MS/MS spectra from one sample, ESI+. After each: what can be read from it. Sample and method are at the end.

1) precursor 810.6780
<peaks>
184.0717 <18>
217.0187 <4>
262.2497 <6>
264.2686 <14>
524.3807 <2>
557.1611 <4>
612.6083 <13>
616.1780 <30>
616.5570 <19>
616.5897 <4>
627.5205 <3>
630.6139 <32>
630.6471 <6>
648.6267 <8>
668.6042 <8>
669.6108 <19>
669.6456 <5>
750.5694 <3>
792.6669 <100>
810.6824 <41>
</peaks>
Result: Neutral losses: H2O to 792.6669, C6H12O6 to 630.6139. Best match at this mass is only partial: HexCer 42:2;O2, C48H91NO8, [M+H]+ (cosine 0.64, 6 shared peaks). Retention time: 8.0 min.

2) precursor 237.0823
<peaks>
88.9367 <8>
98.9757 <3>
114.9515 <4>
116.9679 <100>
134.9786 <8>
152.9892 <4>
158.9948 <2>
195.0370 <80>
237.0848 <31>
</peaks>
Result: Likely calcium adduct ion: CaC8H21O3S+. Retention time: 8.0 min.

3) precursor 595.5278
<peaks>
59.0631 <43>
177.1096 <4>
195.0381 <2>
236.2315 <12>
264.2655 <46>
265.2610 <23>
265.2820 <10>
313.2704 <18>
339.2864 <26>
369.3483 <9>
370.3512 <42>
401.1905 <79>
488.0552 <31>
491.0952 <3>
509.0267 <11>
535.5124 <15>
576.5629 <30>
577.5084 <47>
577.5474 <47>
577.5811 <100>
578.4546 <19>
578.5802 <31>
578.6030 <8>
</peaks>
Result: Ion formula C37H71O5+; adduct and structure open. This scan alone may not settle the call. Some main peaks are unassigned, so the spectrum may be mixed. Retention time: 8.1 min.

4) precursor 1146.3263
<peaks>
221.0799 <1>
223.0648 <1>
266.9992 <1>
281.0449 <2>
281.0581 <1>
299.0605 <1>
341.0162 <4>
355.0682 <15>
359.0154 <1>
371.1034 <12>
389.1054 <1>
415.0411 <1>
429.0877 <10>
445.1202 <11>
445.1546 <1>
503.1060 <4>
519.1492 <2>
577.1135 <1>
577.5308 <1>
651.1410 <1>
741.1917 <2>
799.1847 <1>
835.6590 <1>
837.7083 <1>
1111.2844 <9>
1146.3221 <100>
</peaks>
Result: Likely siloxane background ion. Retention time: 8.2 min.

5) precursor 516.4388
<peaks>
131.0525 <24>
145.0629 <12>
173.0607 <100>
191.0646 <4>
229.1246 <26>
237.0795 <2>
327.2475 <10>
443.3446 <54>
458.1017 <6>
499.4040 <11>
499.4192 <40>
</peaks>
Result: Ion formula C33H58NO3+; adduct and structure open. Another ion of the same compound would help confirm this. Retention time: 8.2 min.

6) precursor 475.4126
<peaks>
57.0697 <3>
71.0873 <4>
85.1071 <2>
107.0496 <58> [C7H7O+]
121.0628 <5>
147.0793 <3>
149.0594 <100> [C9H9O2+]
163.1108 <34> [C11H15O+]
167.0702 <41> [C9H11O3+]
205.1273 <3>
253.2945 <4>
419.2357 <8>
419.3506 <58> [C27H47O3+ (loss of C4H8)]
475.4182 <47> [C31H55O3+ precursor]
</peaks>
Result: [M+H]+ of C31H54O3; a weak lead is octadecyl 3-(3-tert-butyl-4-hydroxyphenyl)propanoate, CCCCCCCCCCCCCCCCCCOC(=O)CCc1ccc(O)c(C(C)(C)C)c1 or something close to it. Likely class: Fatty Acyls. Retention time: 8.2 min.
Chance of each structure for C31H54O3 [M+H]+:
  octadecyl 3-(3-tert-butyl-4-hydroxyphenyl)propanoate, CCCCCCCCCCCCCCCCCCOC(=O)CCc1ccc(O)c(C(C)(C)C)c1, p=58%
  tetradecyl 3-(3,5-ditert-butyl-4-hydroxyphenyl)propanoate, CCCCCCCCCCCCCCOC(=O)CCc1cc(C(C)(C)C)c(O)c(C(C)(C)C)c1, p=6%
  octadecan-2-yl 3-(3-tert-butyl-4-hydroxyphenyl)propanoate, CCCCCCCCCCCCCCCCC(C)OC(=O)CCc1ccc(O)c(C(C)(C)C)c1, p=4%
  octadecyl 3-(2-tert-butyl-4-hydroxyphenyl)propanoate, CCCCCCCCCCCCCCCCCCOC(=O)CCc1ccc(O)cc1C(C)(C)C, p=4%
  something else, p=28%

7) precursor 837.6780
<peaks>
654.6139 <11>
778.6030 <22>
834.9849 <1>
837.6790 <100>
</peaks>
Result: Ion formula C47H95N2NaO6P+; adduct and structure open. This scan alone may not settle the call. Retention time: 8.2 min.

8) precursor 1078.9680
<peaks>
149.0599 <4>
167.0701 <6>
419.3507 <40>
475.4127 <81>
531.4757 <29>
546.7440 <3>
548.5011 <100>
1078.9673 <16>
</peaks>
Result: Best ion formula, uncertain: C70H128NO6+. Another ion of the same compound would help confirm this. Retention time: 8.2 min.

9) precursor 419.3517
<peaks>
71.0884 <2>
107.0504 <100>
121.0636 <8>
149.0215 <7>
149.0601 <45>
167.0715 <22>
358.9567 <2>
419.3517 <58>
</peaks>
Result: Ion formula C27H47O3+; adduct and structure open. May be an in-source fragment. Retention time: 8.3 min.

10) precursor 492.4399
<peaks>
57.0710 <3>
71.0877 <4>
85.1023 <3>
107.0497 <59> [C7H7O+]
121.0619 <5>
149.0594 <100> [C9H9O2+]
163.1115 <18> [C11H15O+]
167.0697 <41> [C9H11O3+]
205.1213 <11> [C13H17O2+]
307.1071 <5>
363.1703 <11>
399.0498 <2>
419.2318 <7>
419.3500 <90> [C27H47O3+ (loss of C4H11N)]
457.1855 <2>
475.2950 <13>
475.4125 <47> [C31H55O3+ (loss of NH3)]
492.4376 <37> [C31H58NO3+ precursor]
</peaks>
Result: [M+NH4]+ of C31H54O3; a weak lead is octadecyl 3-(3-tert-butyl-4-hydroxyphenyl)propanoate, CCCCCCCCCCCCCCCCCCOC(=O)CCc1ccc(O)c(C(C)(C)C)c1 or something close to it. Likely class: Fatty Acyls. Retention time: 8.3 min.
Chance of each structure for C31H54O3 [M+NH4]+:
  octadecyl 3-(3-tert-butyl-4-hydroxyphenyl)propanoate, CCCCCCCCCCCCCCCCCCOC(=O)CCc1ccc(O)c(C(C)(C)C)c1, p=47%
  tetradecyl 3-(3,5-ditert-butyl-4-hydroxyphenyl)propanoate, CCCCCCCCCCCCCCOC(=O)CCc1cc(C(C)(C)C)c(O)c(C(C)(C)C)c1, p=10%
  octadecan-2-yl 3-(3-tert-butyl-4-hydroxyphenyl)propanoate, CCCCCCCCCCCCCCCCC(C)OC(=O)CCc1ccc(O)c(C(C)(C)C)c1, p=7%
  octadecyl 3-(2-tert-butyl-4-hydroxyphenyl)propanoate, CCCCCCCCCCCCCCCCCCOC(=O)CCc1ccc(O)cc1C(C)(C)C, p=5%
  something else, p=31%

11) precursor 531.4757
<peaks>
57.0718 <2>
107.0501 <27> [C7H7O+]
121.0637 <4>
149.0598 <54> [C9H9O2+]
163.1118 <11> [C11H15O+]
167.0701 <31> [C9H11O3+]
195.0409 <3>
205.1234 <5> [C13H17O2+]
219.1721 <7>
236.1707 <3>
237.0833 <5>
419.3513 <100> [C27H47O3+]
475.4145 <76> [C31H55O3+ (loss of C4H8)]
489.4478 <2>
531.4711 <33> [C35H63O3+ precursor]
</peaks>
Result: Likely Irganox 1076, CCCCCCCCCCCCCCCCCCOC(=O)CCc1cc(C(C)(C)C)c(O)c(C(C)(C)C)c1 or a close isomer (C35H62O3, [M+H]+). Likely class: Fatty Acyls. Retention time: 8.3 min.
Chance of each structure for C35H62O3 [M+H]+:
  Irganox 1076, CCCCCCCCCCCCCCCCCCOC(=O)CCc1cc(C(C)(C)C)c(O)c(C(C)(C)C)c1, p=77%
  something else, p=23%

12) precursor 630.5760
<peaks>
83.0884 <2>
100.1129 <34> [C6H14N+]
264.2731 <4>
317.1453 <6>
318.1487 <1>
335.1511 <1>
630.5804 <100> [C39H77NNaO3+ precursor]
</peaks>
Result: A weak lead: Cer 39:1;O2, C39H77NO3, [M+Na]+. Another ion of the same compound would help confirm this. Retention time: 8.3 min.

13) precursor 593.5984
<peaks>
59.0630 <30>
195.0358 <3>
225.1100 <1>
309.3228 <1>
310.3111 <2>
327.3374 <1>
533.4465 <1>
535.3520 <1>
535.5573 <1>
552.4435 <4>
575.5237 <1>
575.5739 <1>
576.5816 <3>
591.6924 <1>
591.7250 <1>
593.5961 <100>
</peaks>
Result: Best ion formula, uncertain: C38H77N2O2+. This scan alone may not settle the call. Retention time: 8.4 min.

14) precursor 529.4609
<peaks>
57.0715 <1>
119.0496 <1>
147.0444 <19> [C9H7O2+]
165.0546 <33> [C9H9O3+]
203.1070 <13> [C13H15O2+]
219.1766 <2>
221.1172 <36> [C13H17O3+]
235.1693 <1>
259.1702 <41> [C17H23O2+]
277.1807 <7> [C17H25O3+]
417.3332 <1>
473.3978 <17> [C31H53O3+ (loss of C4H8)]
487.4527 <2> [C33H59O2+ (loss of C2H2O)]
529.4626 <100> [C35H61O3+ precursor]
</peaks>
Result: [M+H]+ of C35H60O3; a weak lead is CCCCCCCCCCCCCCCCCCOC(=O)C=Cc1cc(C(C)(C)C)c(O)c(C(C)(C)C)c1 or something close to it. Retention time: 8.5 min.
Chance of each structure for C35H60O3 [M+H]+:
  CCCCCCCCCCCCCCCCCCOC(=O)C=Cc1cc(C(C)(C)C)c(O)c(C(C)(C)C)c1, p=67%
  something else, p=33%

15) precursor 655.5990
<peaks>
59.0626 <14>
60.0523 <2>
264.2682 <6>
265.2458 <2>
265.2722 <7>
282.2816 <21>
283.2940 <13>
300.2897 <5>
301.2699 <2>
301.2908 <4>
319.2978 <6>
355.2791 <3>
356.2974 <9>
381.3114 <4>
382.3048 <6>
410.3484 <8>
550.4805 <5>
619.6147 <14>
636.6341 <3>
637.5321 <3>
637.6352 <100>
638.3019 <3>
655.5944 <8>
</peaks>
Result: Ion formula C42H80NaO3+; adduct and structure open. Another ion of the same compound would help confirm this. Retention time: 8.5 min.

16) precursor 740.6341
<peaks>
195.0254 <1>
439.3343 <10>
453.3556 <5> [C27H49O5+]
453.3781 <2>
467.3733 <47> [C28H51O5+]
467.3993 <2>
551.5093 <28>
555.3406 <2>
698.6321 <1>
723.4294 <3>
740.6375 <100> [C44H86NO7+ precursor]
</peaks>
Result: Best ion formula, uncertain: C44H86NO7+. Retention time: 8.5 min.

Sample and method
Sample origin: Mus musculus
Method: positive ion mode
Material: Plasma
Health: diabetic
Genotype: db/db diabetic
Study: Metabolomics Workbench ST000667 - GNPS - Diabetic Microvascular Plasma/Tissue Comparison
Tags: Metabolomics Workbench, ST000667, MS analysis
